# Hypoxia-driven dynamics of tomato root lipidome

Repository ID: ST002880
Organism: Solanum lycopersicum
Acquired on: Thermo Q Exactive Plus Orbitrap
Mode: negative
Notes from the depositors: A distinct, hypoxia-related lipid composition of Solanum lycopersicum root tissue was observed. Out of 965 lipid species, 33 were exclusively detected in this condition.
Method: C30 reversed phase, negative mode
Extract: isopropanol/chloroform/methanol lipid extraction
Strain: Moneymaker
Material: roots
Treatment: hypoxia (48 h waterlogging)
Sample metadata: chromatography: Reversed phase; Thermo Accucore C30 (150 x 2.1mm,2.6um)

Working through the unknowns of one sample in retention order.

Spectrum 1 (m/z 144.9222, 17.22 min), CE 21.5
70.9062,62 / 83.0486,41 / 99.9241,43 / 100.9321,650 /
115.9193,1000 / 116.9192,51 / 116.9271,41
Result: Likely inorganic or metal-containing ion.

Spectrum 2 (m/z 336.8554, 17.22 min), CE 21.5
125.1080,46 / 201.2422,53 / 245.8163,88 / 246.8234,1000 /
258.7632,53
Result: Likely inorganic or metal-containing ion.

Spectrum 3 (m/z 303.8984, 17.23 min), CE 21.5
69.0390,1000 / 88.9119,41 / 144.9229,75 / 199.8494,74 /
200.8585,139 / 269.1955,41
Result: Likely inorganic or metal-containing ion. A better scan would help confirm this.

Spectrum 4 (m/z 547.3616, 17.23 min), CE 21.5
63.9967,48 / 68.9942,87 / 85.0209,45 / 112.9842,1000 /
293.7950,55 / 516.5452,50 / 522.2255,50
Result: Ion formula C30H50F3O5-; adduct and structure open. This ion alone may not settle the call.

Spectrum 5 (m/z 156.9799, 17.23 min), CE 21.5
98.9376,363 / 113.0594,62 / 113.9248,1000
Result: Likely inorganic or metal-containing ion.

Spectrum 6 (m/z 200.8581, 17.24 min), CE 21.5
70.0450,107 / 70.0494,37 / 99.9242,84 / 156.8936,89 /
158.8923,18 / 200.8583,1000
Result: Likely inorganic or metal-containing ion. A better scan would help confirm this.

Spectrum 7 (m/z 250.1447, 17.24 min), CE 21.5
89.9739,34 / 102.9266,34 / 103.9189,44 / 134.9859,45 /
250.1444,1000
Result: Likely inorganic or metal-containing ion. A better scan would help confirm this.

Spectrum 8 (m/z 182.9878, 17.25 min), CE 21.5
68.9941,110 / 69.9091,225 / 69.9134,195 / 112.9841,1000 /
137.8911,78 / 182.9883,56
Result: Likely inorganic or metal-containing ion. A better scan would help confirm this.

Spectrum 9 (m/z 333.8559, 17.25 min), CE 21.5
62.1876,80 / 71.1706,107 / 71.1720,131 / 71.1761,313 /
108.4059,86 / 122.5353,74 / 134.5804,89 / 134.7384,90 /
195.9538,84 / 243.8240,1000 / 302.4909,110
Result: Likely inorganic or metal-containing ion. A better scan would help confirm this.

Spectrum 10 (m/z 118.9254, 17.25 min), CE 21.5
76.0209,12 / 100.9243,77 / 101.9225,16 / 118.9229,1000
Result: Likely inorganic or metal-containing ion. A better scan would help confirm this.

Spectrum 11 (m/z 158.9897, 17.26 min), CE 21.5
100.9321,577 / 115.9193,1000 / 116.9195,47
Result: Likely inorganic or metal-containing ion. The spectrum may be mixed.

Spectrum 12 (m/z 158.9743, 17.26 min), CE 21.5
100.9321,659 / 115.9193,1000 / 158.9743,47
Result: Likely inorganic or metal-containing ion.

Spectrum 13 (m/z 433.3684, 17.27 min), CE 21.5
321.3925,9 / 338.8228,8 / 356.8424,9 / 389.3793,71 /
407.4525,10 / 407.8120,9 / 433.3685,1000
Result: Best ion formula, uncertain: C28H49O3-.
Peak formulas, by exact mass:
  m/z 389.3793 C27H49O- (CO2 lost)
  m/z 433.3685 C28H49O3- (precursor)

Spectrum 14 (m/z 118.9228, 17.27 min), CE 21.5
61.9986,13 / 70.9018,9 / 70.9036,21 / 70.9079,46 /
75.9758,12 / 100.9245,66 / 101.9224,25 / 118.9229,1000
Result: Likely inorganic or metal-containing ion.

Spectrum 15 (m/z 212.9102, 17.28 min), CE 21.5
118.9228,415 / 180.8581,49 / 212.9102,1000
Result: Likely inorganic or metal-containing ion.

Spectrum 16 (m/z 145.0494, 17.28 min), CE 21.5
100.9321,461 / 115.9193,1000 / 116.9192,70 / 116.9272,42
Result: Likely inorganic or metal-containing ion. The spectrum may be mixed.

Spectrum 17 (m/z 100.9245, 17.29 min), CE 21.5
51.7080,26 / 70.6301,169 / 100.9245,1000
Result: Likely inorganic or metal-containing ion. A better scan would help confirm this. The spectrum may be mixed.

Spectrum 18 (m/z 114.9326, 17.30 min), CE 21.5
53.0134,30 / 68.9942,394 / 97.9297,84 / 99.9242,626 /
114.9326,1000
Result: Likely inorganic or metal-containing ion. A better scan would help confirm this.

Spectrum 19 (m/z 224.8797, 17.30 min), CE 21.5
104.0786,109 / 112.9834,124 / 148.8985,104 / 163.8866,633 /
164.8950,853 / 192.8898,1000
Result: Likely inorganic or metal-containing ion.
